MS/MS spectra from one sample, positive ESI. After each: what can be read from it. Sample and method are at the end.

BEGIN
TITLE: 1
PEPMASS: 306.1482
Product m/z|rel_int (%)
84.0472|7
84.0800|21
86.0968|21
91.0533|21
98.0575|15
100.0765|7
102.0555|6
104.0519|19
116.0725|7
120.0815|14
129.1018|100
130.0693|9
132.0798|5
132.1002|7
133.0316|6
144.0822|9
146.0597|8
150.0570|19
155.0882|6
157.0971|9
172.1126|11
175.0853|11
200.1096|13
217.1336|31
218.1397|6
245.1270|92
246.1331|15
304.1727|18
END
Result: Best ion formula, uncertain: C12H24N3O4S+. A better scan would help confirm this. RT 2.1 min.

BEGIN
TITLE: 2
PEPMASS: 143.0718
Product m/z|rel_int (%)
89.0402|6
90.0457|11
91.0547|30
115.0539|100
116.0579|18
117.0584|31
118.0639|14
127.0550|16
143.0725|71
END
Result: By mass alone: 127.0550 C10H7+, 115.0539 C9H7+, 91.0547 C7H7+. No formula scored well. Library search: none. RT 2.1 min.

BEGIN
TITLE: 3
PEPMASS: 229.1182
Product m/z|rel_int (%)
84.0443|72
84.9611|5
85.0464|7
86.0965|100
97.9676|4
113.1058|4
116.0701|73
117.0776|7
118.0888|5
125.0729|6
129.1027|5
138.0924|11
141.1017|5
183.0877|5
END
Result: Fragment formulas: 116.0701 C5H10NO2+, 86.0965 C5H12N+, 84.0443 C4H6NO+. Likely formula C10H16N2O4 ([M+H]+, ion C10H17N2O4+). Estimated probability 0.76. RT 2.1 min.

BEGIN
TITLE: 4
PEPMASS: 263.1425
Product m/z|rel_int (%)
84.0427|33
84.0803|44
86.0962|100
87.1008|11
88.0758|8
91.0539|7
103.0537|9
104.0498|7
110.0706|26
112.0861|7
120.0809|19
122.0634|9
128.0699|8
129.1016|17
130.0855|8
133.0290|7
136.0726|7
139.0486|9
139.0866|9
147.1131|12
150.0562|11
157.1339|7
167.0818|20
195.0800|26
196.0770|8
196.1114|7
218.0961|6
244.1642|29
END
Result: Mass differences fit C5H8 to 195.0800. Main product ions: 195.0800 C6H15N2O3S+, 86.0962 C5H12N+, 84.0803 C5H10N+. [M+H]+ of C11H22N2O3S; a weak lead is H-Ile-Met-OH, CCC(C)C(N)C(=O)NC(CCSC)C(=O)O or something close to it. Estimated probability 0.63. RT 2.2 min.
Possible structures for C11H22N2O3S [M+H]+ (probability): Leu-met, CSCCC(NC(=O)C(N)CC(C)C)C(=O)O 0.17; H-Ile-Met-OH, CCC(C)C(N)C(=O)NC(CCSC)C(=O)O 0.06; something else 0.77

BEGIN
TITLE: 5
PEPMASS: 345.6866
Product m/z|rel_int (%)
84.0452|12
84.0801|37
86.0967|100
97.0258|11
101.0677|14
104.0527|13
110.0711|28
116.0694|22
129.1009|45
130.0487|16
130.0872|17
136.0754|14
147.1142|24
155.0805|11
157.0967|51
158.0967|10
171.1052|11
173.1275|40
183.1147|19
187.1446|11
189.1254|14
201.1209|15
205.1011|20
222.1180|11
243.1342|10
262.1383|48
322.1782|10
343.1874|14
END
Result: By mass alone: 130.0872 C6H12NO2+, 110.0711 C5H8N3+, 86.0967 C5H12N+, 84.0801 C5H10N+, 84.0452 C4H6NO+. No formula scored well. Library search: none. RT 2.2 min.

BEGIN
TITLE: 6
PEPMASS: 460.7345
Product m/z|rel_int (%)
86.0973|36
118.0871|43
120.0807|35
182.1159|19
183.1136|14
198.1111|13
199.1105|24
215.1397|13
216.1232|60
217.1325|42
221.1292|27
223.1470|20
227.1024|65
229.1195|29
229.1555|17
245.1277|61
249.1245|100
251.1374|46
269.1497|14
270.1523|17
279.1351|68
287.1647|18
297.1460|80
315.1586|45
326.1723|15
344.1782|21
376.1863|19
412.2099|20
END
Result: By mass alone: 120.0807 C8H10N+, 118.0871 C5H12NO2+, 86.0973 C5H12N+. No formula scored well. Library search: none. RT 2.7 min.

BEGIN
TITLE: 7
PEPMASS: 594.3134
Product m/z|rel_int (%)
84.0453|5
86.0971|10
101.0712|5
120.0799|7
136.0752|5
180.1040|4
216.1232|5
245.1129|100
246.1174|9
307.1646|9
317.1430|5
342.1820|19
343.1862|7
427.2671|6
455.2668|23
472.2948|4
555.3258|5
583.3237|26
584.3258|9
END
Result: By mass alone: 120.0799 C8H10N+, 101.0712 C4H9N2O+, 86.0971 C5H12N+, 84.0453 C4H6NO+. No formula scored well. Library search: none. RT 2.8 min.

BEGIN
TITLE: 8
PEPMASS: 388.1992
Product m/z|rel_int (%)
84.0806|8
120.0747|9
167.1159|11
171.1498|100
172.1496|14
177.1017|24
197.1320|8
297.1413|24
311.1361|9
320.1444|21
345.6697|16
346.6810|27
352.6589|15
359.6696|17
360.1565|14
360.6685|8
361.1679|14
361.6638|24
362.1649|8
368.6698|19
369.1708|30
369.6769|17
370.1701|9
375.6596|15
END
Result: By mass alone: 171.1498 C9H19N2O+, 84.0806 C5H10N+. No formula scored well. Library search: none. RT 3.1 min.

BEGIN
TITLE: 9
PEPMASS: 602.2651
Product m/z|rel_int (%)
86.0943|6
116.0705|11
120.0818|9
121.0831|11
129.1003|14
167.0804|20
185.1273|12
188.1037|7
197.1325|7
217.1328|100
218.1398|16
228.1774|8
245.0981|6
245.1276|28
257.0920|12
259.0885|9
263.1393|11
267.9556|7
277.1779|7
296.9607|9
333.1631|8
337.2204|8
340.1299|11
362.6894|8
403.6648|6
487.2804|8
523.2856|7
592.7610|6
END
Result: Likely formula C29H39N5O7S ([M+H]+, ion C29H40N5O7S+). A better scan would help confirm this. Estimated probability 0.89. RT 3.2 min.
Possible structures for C29H39N5O7S [M+H]+ (probability): CSCCC(NC(=O)C1CCC(=O)N1)C(=O)N1CCCC1C(=O)NC(Cc1ccccc1)C(=O)N1CCCC1C(=O)O (in silico) 0.18; something else 0.82

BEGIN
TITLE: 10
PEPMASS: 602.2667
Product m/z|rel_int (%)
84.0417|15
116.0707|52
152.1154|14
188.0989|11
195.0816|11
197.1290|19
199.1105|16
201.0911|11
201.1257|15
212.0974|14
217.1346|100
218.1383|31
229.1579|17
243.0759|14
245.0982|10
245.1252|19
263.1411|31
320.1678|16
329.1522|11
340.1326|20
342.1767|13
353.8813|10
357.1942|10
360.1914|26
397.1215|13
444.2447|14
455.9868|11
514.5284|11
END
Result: Likely formula C29H39N5O7S ([M+H]+, ion C29H40N5O7S+). A better scan would help confirm this. Estimated probability 0.84. RT 3.2 min.
Possible structures for C29H39N5O7S [M+H]+ (probability): CSCCC(NC(=O)C1CCC(=O)N1)C(=O)N1CCCC1C(=O)NC(Cc1ccccc1)C(=O)N1CCCC1C(=O)O (in silico) 0.18; something else 0.82

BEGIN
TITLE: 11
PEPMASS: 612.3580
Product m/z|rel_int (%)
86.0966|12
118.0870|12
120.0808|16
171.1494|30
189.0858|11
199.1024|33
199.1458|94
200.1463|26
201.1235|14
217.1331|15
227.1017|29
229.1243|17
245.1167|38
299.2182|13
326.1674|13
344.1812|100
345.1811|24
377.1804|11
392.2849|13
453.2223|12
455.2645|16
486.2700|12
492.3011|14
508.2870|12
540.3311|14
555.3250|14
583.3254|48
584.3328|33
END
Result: By mass alone: 120.0808 C8H10N+, 118.0870 C5H12NO2+, 86.0966 C5H12N+. No formula scored well. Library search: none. RT 3.3 min.

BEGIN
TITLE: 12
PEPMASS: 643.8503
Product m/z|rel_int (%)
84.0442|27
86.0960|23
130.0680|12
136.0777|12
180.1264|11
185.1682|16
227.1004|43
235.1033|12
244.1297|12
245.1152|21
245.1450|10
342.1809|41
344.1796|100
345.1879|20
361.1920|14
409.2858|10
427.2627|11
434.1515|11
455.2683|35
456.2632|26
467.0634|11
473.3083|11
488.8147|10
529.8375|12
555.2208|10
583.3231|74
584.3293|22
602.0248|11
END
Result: By mass alone: 86.0960 C5H12N+, 84.0442 C4H6NO+. No formula scored well. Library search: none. RT 3.6 min.

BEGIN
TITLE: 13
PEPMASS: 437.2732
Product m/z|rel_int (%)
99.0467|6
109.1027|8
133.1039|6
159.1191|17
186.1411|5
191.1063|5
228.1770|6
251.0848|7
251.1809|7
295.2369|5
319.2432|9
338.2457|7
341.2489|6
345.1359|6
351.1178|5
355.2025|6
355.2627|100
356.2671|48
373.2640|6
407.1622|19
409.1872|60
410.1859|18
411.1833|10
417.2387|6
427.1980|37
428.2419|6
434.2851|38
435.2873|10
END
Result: Best ion formula, uncertain: C25H41O4S+. A better scan would help confirm this. Much of the strong signal is not assigned to this ion. RT 4.9 min.

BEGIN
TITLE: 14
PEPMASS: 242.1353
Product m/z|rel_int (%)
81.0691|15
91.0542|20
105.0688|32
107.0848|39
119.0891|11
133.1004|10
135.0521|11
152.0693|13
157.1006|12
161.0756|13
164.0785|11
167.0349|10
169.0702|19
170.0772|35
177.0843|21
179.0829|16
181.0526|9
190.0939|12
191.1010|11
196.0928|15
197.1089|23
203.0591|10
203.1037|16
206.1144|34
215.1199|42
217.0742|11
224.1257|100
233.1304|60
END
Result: Mass differences fit H2O to 224.1257, 2 H2O to 206.1144, C2H6O to 196.0928. No formula scored well. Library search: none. RT 4.9 min.

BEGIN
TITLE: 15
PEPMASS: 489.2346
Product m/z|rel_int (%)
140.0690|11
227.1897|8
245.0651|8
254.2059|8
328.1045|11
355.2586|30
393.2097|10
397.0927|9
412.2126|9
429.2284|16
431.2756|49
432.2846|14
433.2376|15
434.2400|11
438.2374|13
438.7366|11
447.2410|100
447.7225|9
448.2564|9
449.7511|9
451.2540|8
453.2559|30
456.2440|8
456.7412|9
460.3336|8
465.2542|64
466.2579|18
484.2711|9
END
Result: Mass differences fit HCl to 453.2559. No formula scored well. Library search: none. RT 4.9 min.

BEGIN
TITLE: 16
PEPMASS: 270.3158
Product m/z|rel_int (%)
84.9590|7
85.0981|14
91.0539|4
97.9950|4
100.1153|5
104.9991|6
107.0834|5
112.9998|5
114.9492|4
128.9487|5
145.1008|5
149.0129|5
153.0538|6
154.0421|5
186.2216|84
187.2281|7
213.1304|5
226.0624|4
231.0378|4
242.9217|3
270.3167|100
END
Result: Composition C18H40N+; not identified further. A better scan would help confirm this. Estimated probability 0.97. RT 5.2 min.

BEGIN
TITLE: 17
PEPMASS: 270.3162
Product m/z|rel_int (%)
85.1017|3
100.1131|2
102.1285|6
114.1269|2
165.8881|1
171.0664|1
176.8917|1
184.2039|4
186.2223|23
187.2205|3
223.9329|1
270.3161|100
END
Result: Composition C18H40N+; not identified further. A better scan would help confirm this. Estimated probability 0.97. RT 5.4 min.

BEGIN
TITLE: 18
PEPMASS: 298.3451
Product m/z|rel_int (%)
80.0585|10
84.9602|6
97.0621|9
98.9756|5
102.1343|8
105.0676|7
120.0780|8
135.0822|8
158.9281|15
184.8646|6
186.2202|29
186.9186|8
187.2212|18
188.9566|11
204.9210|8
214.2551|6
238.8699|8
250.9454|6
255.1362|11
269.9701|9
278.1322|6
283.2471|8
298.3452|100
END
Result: Composition C20H44N+; not identified further. A better scan would help confirm this. RT 5.8 min.

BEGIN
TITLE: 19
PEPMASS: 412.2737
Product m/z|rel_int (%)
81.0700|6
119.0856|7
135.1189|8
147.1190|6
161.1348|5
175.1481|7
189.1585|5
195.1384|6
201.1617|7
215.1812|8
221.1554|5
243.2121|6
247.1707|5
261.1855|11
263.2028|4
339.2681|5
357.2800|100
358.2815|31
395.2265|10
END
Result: By mass alone: 119.0856 C9H11+, 81.0700 C6H9+. No formula scored well. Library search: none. RT 6.0 min.

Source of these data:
Instrument: maXis
Study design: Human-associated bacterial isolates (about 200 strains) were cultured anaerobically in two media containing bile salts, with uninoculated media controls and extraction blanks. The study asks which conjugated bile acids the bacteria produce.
Sample: extract: methanol; time: 72 h anaerobic incubation; run type: medium control; method: polar C18 reverse phase, positive ESI, maXis Q-ToF
Study: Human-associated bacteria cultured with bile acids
